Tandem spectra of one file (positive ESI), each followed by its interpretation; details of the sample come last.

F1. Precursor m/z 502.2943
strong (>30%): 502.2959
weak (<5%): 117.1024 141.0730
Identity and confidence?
Tentative composition C27H45NNaO4S+. Another ion of the same compound would help confirm this. (p = 0.65). Elutes at 4.8 min.
Annotated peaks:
- 141.0730 = C8H13S+
- 502.2959 = C27H45NNaO4S+ precursor

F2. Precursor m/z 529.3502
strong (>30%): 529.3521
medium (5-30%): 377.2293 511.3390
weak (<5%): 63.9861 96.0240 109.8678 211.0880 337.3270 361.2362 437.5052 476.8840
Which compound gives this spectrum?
Tentative composition C30H50NaO6+. Elutes at 5.0 min.

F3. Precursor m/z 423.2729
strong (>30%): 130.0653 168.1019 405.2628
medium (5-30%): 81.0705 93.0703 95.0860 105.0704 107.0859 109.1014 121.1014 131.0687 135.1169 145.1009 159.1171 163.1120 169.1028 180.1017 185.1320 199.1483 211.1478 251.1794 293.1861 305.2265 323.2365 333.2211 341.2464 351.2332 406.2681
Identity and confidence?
Ion C24H39O6+, likely [M+H]+ of C24H38O6; structure open. A better scan would help confirm this. (p = 0.79). Elutes at 4.9 min.
Annotated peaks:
- 81.0705 = C6H9+
- 93.0703 = C7H9+
- 95.0860 = C7H11+
- 105.0704 = C8H9+
- 107.0859 = C8H11+
- 109.1014 = C8H13+
- 121.1014 = C9H13+
- 135.1169 = C10H15+
- 145.1009 = C11H13+
- 159.1171 = C12H15+
- 163.1120 = C11H15O+
- 185.1320 = C14H17+
- 199.1483 = C15H19+
- 211.1478 = C16H19+
- 305.2265 = C23H29+
- 323.2365 = C23H31O+
- 333.2211 = C24H29O+
- 351.2332 = C24H31O2+
- 405.2628 = C24H37O5+

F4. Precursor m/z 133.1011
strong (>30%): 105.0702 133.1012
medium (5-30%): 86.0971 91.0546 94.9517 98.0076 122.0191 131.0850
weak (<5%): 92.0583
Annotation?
Mass differences fit C2H4 to 105.0702, C3H6 to 91.0546. Low-mass fragments fit 105.0702 C8H9+, 91.0546 C7H7+. Commonly read as 91.0546 (benzyl or tropylium), though other structures fit. Elutes at 4.9 min.

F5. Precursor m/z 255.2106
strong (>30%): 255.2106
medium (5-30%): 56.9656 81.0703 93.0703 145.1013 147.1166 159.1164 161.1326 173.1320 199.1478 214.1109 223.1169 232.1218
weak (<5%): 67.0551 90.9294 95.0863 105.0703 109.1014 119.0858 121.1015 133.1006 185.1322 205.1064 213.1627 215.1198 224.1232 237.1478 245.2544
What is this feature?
Tentative composition C19H27+. A better scan would help confirm this. (p = 0.79). Elutes at 4.7 min.
Annotated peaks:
- 67.0551 = C5H7+
- 81.0703 = C6H9+
- 93.0703 = C7H9+
- 95.0863 = C7H11+
- 105.0703 = C8H9+
- 109.1014 = C8H13+
- 119.0858 = C9H11+
- 121.1015 = C9H13+
- 133.1006 = C10H13+
- 145.1013 = C11H13+
- 147.1166 = C11H15+
- 159.1164 = C12H15+
- 161.1326 = C12H17+
- 173.1320 = C13H17+
- 185.1322 = C14H17+
- 199.1478 = C15H19+
- 255.2106 = C19H27+ precursor

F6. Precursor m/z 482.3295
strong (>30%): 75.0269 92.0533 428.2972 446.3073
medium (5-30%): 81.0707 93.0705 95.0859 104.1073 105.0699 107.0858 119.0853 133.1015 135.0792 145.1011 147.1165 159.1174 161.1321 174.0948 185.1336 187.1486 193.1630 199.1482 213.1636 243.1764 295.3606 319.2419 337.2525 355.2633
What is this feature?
Tentatively CSCCNC(=O)CCC(C)C1CCC2C3C(O)C(O)C4CC(O)CCC4(C)C3CCC12C (C27H47NO4S, [M+H]+). (p = 0.55). Elutes at 4.6 min.
Possible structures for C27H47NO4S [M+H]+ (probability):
- 0.55 CSCCNC(=O)CCC(C)C1CCC2C3C(O)C(O)C4CC(O)CCC4(C)C3CCC12C
- 0.17 CSCCNC(=O)CCC(C)C1CCC2C3C(O)CC4CC(O)CCC4(C)C3CC(O)C12C
- 0.28 other
Annotated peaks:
- 75.0269 = C3H7S+
- 81.0707 = C6H9+
- 92.0533 = C3H10NS+
- 93.0705 = C7H9+
- 95.0859 = C7H11+
- 104.1073 = C5H14NO+
- 105.0699 = C8H9+
- 107.0858 = C8H11+
- 119.0853 = C9H11+
- 133.1015 = C10H13+
- 145.1011 = C11H13+
- 147.1165 = C11H15+
- 159.1174 = C12H15+
- 161.1321 = C12H17+
- 174.0948 = C8H16NOS+
- 185.1336 = C14H17+
- 187.1486 = C14H19+
- 199.1482 = C15H19+
- 213.1636 = C16H21+
- 319.2419 = C24H31+
- 337.2525 = C24H33O+
- 355.2633 = C24H35O2+
- 428.2972 = C27H42NOS+

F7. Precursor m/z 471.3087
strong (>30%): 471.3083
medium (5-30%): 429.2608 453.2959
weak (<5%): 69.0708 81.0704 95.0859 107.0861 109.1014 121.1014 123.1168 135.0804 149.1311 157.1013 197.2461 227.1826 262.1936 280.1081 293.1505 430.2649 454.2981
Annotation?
Tentative composition C27H44NaO5+. A better scan would help confirm this. (p = 0.73). Elutes at 4.9 min.
Annotated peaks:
- 69.0708 = C5H9+
- 81.0704 = C6H9+
- 95.0859 = C7H11+
- 107.0861 = C8H11+
- 109.1014 = C8H13+
- 121.1014 = C9H13+
- 123.1168 = C9H15+
- 135.0804 = C9H11O+
- 157.1013 = C12H13+
- 262.1936 = C17H26O2+•
- 429.2608 = C24H38NaO5+
- 471.3083 = C27H44NaO5+ precursor

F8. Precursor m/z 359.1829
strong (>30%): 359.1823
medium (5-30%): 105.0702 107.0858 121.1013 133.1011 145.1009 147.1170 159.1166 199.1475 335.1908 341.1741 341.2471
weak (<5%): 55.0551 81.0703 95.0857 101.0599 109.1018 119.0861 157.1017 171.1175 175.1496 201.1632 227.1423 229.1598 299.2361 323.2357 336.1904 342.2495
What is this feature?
Ion C19H28NaO5+, likely [M+Na]+ of C19H28O5; structure open. (p = 0.89). Elutes at 4.9 min.
Annotated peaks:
- 55.0551 = C4H7+
- 81.0703 = C6H9+
- 95.0857 = C7H11+
- 101.0599 = C5H9O2+
- 105.0702 = C8H9+
- 107.0858 = C8H11+
- 109.1018 = C8H13+
- 119.0861 = C9H11+
- 121.1013 = C9H13+
- 133.1011 = C10H13+
- 145.1009 = C11H13+
- 147.1170 = C11H15+
- 157.1017 = C12H13+
- 159.1166 = C12H15+
- 171.1175 = C13H15+
- 199.1475 = C15H19+
- 201.1632 = C15H21+
- 227.1423 = C16H19O+
- 229.1598 = C16H21O+
- 359.1823 = C19H28NaO5+ precursor

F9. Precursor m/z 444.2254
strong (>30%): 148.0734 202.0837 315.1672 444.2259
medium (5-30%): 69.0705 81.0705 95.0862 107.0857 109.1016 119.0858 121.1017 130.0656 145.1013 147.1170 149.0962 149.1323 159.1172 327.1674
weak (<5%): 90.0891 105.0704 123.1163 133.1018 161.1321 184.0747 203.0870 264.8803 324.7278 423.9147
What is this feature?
Tentative composition C25H31N3NaO3+. A better scan would help confirm this. (p = 0.87). Elutes at 4.9 min.
Annotated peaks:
- 69.0705 = C5H9+
- 81.0705 = C6H9+
- 95.0862 = C7H11+
- 105.0704 = C8H9+
- 107.0857 = C8H11+
- 109.1016 = C8H13+
- 119.0858 = C9H11+
- 121.1017 = C9H13+
- 123.1163 = C9H15+
- 130.0656 = C9H8N+
- 133.1018 = C10H13+
- 145.1013 = C11H13+
- 147.1170 = C11H15+
- 148.0734 = C7H11NNaO+
- 149.0962 = C10H13O+
- 149.1323 = C11H17+
- 159.1172 = C12H15+
- 161.1321 = C12H17+
- 202.0837 = C10H13NNaO2+
- 315.1672 = C16H24N2NaO3+
- 327.1674 = C17H24N2NaO3+
- 444.2259 = C25H31N3NaO3+ precursor

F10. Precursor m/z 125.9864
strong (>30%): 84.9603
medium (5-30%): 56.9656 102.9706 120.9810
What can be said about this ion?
Likely calcium adduct ion: CaC3H4NO2+. (p = 0.65). Elutes at 4.8 min.

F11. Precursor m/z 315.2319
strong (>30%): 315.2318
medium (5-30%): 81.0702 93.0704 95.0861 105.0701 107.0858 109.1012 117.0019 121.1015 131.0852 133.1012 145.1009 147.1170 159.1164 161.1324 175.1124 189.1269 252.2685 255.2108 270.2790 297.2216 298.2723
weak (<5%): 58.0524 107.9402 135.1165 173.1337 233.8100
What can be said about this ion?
Ion formula C21H31O2+; adduct and structure open. Likely class: Steroids and steroid derivatives. (p = 1.00). Elutes at 4.8 min.
Possible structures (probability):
- 0.28 Alfaxalone, CC(=O)C1CCC2C3CCC4CC(O)CCC4(C)C3C(=O)CC12C as [M+H-H2O]+
- 0.09 16-Dehydropregnenolone, CC(=O)C1=CCC2C3CC=C4CC(O)CCC4(C)C3CCC12C as [M+H]+
- 0.09 17alpha-hydroxypregnenolone, CC(=O)C1(O)CCC2C3CC=C4CC(O)CCC4(C)C3CCC21C as [M+H-H2O]+
- 0.08 CC(=O)C1=CCC2C3CCC4CCCCC4(C)C3C(=O)CC12C as [M+H]+
- 0.46 other
Annotated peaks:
- 81.0702 = C6H9+
- 93.0704 = C7H9+
- 95.0861 = C7H11+
- 105.0701 = C8H9+
- 107.0858 = C8H11+
- 109.1012 = C8H13+
- 121.1015 = C9H13+
- 131.0852 = C10H11+
- 133.1012 = C10H13+
- 135.1165 = C10H15+
- 145.1009 = C11H13+
- 147.1170 = C11H15+
- 159.1164 = C12H15+
- 161.1324 = C12H17+
- 175.1124 = C12H15O+
- 189.1269 = C13H17O+
- 255.2108 = C19H27+
- 297.2216 = C21H29O+
- 315.2318 = C21H31O2+ precursor

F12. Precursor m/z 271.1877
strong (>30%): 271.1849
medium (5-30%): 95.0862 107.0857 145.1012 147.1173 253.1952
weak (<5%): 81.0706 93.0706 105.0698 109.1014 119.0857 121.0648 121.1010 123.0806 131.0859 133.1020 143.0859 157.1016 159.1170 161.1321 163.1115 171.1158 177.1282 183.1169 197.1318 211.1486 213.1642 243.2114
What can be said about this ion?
No annotation. Elutes at 4.7 min.

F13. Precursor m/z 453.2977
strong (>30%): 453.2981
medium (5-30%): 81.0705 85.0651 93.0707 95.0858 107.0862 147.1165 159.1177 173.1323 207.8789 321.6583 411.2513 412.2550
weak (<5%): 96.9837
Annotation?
Tentative composition C27H42NaO4+. (p = 0.55). Elutes at 4.9 min.
Possible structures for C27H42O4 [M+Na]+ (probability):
- 0.21 CC(CCCC(C)C1CCC2C3C(O)CC4=CC(=O)CCC4(C)C3CCC12C)C(=O)O
- 0.04 23S,25-dihydroxy-24-oxocholecalciferol, C=C1CCC(O)CC1=CC=C1CCCC2(C)C1CCC2C(C)CC(O)C(=O)C(C)(C)O
- 0.75 other
Annotated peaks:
- 81.0705 = C6H9+
- 85.0651 = C5H9O+
- 93.0707 = C7H9+
- 95.0858 = C7H11+
- 107.0862 = C8H11+
- 147.1165 = C11H15+
- 159.1177 = C12H15+
- 173.1323 = C13H17+
- 411.2513 = C24H36NaO4+
- 453.2981 = C27H42NaO4+ precursor

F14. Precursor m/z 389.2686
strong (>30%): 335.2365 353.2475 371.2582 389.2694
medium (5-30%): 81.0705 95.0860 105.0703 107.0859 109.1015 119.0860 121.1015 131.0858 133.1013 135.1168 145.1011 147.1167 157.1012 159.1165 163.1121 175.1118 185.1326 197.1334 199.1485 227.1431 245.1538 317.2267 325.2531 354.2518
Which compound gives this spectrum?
[M+H-2H2O]+ of C24H40O6; probably CC(CCC(=O)O)C1CCC2C3C(O)C(O)C4CC(O)CCC4(C)C3CC(O)C12C or a near isomer. Likely class: Steroids and steroid derivatives. (p = 0.82). Elutes at 4.6 min.
Possible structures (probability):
- 0.11 3beta,7alpha,12alpha-Trihydroxychol-5-en-24-oic Acid, CC(CCC(=O)O)C1CCC2C3C(O)C=C4CC(O)CCC4(C)C3CC(O)C12C as [M+H-H2O]+
- 0.05 CC(CCC(=O)O)C1CCC2C3C(O)C(O)C4CC(O)CCC4(C)C3CC(O)C12C as [M+H-2H2O]+
- 0.04 CC(CCC(=O)O)C1CCC2C3C(=O)C(O)C4CC(O)CCC4(C)C3CCC12C as [M+H-H2O]+
- 0.80 other
Annotated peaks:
- 81.0705 = C6H9+
- 95.0860 = C7H11+
- 105.0703 = C8H9+
- 107.0859 = C8H11+
- 109.1015 = C8H13+
- 119.0860 = C9H11+
- 121.1015 = C9H13+
- 131.0858 = C10H11+
- 133.1013 = C10H13+
- 135.1168 = C10H15+
- 145.1011 = C11H13+
- 147.1167 = C11H15+
- 157.1012 = C12H13+
- 159.1165 = C12H15+
- 163.1121 = C11H15O+
- 175.1118 = C12H15O+
- 185.1326 = C14H17+
- 197.1334 = C15H17+
- 199.1485 = C15H19+
- 227.1431 = C16H19O+
- 245.1538 = C16H21O2+
- 317.2267 = C24H29+
- 325.2531 = C23H33O+
- 335.2365 = C24H31O+
- 353.2475 = C24H33O2+
- 371.2582 = C24H35O3+
- 389.2694 = C24H37O4+ precursor

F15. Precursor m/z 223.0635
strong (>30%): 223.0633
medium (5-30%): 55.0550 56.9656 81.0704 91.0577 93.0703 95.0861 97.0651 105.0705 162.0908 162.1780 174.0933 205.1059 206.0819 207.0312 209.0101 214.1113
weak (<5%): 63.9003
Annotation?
Low-mass fragments fit 105.0705 C8H9+, 97.0651 C6H9O+, 95.0861 C7H11+, 93.0703 C7H9+, 81.0704 C6H9+. Elutes at 4.7 min.

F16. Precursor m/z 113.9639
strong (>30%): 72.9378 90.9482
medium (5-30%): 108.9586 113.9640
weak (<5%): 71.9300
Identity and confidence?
Likely iron adduct ion: FeC2H4NO+. (p = 0.97). Elutes at 4.6 min.

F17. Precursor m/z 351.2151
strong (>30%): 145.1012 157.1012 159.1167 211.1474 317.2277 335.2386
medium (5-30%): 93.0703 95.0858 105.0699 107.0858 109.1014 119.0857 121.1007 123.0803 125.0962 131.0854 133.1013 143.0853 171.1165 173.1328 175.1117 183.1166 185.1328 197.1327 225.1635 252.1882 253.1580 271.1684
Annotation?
Tentative composition C20H31O5+. (p = 0.64). Elutes at 4.8 min.
Annotated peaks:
- 93.0703 = C7H9+
- 95.0858 = C7H11+
- 105.0699 = C8H9+
- 107.0858 = C8H11+
- 109.1014 = C8H13+
- 119.0857 = C9H11+
- 121.1007 = C9H13+
- 123.0803 = C8H11O+
- 125.0962 = C8H13O+
- 131.0854 = C10H11+
- 133.1013 = C10H13+
- 143.0853 = C11H11+
- 145.1012 = C11H13+
- 157.1012 = C12H13+
- 159.1167 = C12H15+
- 171.1165 = C13H15+
- 173.1328 = C13H17+
- 175.1117 = C12H15O+
- 183.1166 = C14H15+
- 185.1328 = C14H17+
- 225.1635 = C17H21+
- 252.1882 = C19H24+•
- 253.1580 = C18H21O+

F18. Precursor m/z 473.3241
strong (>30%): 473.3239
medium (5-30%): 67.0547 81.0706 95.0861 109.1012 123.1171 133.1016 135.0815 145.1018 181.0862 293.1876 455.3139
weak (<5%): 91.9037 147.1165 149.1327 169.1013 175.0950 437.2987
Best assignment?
Tentative composition C29H45O5+. A better scan would help confirm this. (p = 0.54). Elutes at 4.9 min.
Annotated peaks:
- 67.0547 = C5H7+
- 81.0706 = C6H9+
- 95.0861 = C7H11+
- 109.1012 = C8H13+
- 123.1171 = C9H15+
- 133.1016 = C10H13+
- 135.0815 = C9H11O+
- 145.1018 = C11H13+
- 147.1165 = C11H15+
- 149.1327 = C11H17+
- 169.1013 = C13H13+
- 181.0862 = C10H13O3+
- 473.3239 = C29H45O5+ precursor

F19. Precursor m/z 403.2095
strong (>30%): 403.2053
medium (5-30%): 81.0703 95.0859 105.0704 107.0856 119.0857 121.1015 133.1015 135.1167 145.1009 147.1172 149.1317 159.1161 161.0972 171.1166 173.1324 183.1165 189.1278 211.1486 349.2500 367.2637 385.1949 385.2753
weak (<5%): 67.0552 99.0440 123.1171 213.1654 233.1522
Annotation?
Low-mass fragments fit 173.1324 C13H17+, 171.1166 C13H15+, 147.1172 C11H15+, 145.1009 C11H13+, 135.1167 C10H15+, 133.1015 C10H13+, 123.1171 C9H15+, 121.1015 C9H13+, 119.0857 C9H11+, 107.0856 C8H11+, 105.0704 C8H9+, 99.0440 C5H7O2+, 95.0859 C7H11+, 81.0703 C6H9+. Elutes at 4.7 min.

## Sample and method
Sample origin: Rattus norvegicus
Instrument: Q Exactive
This injection: method: C18 reverse phase, positive mode, Q Exactive; extract: methanol-water methanol-water (1:1); sleep: ad libitum; time: time point 3; latitude and longitude as deposited: 42.06 N, 87.67 W; material: feces; strain: Sprague Dawley; treatment: prebiotic diet (GOS and polydextrose)
Study: ONR Primary - Stool and Plasma
Keywords: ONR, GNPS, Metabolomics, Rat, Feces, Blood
